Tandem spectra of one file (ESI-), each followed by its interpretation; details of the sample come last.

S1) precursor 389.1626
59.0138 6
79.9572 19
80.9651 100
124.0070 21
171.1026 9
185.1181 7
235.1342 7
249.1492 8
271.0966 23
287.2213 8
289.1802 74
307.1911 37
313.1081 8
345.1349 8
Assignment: Formula candidates: C18H29O7S- (70% of fragment height). Eluted at 4.0 min. CE 30.

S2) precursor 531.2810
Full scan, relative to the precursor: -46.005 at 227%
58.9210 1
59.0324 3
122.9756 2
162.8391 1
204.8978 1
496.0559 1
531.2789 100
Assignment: Ion formula probably C26H44NO8S-. What was isolated is the M+1 isotope of that ion. Eluted at 4.0 min. CE 30.

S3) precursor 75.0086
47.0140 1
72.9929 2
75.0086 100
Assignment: The ion is C2H3O3-. A better scan would help confirm this. Eluted at 4.1 min. CE 30.

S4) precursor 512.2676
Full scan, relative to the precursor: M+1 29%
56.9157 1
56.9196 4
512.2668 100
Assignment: Ion formula probably C26H42NO7S-. Another ion of the same compound would help confirm this. Eluted at 4.1 min. CE 30.

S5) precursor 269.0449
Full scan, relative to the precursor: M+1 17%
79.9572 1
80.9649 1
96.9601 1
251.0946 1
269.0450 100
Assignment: The ion is C15H9O5-. May be an in-source fragment. Eluted at 4.1 min. CE 30.

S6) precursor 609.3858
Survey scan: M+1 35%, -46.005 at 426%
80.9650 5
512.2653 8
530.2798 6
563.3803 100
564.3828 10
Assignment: Ion formula probably C31H53N4O8-. Likely class: Steroids and steroid derivatives. Eluted at 4.1 min. CE 30.
Peak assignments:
  m/z 563.3803 C30H51N4O6- (loss of CH2O2)

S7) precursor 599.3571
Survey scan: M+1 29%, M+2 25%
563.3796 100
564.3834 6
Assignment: Likely Arg-CA, CC(CCC(=O)NC(CCCNC(=N)N)C(=O)O)C1CCC2C3C(O)CC4CC(O)CCC4(C)C3CC(O)C12C or a close isomer (C30H52N4O6, [M+Cl]-). Likely class: Steroids and steroid derivatives. Another ion of the same compound would help confirm this. Eluted at 4.1 min. CE 30.
Peak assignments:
  m/z 563.3796 C30H51N4O6- (loss of HCl)

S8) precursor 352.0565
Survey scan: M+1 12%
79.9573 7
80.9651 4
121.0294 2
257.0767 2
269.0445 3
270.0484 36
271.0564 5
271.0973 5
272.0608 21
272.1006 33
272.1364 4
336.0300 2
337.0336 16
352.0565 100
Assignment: The ion is C16H15O7S-. What was isolated is the M+1 isotope of that ion. Eluted at 4.1 min. CE 30.

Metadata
Organism: Mus musculus
Acquired on: Thermo Orbitrap Exploris 120
Sample metadata: dose: 0 mg/kg; material: ileal contents; treatment: saline control (gavage); time: 8 weeks; strain: C57BL/6J; extract: 80% methanol-water
Title: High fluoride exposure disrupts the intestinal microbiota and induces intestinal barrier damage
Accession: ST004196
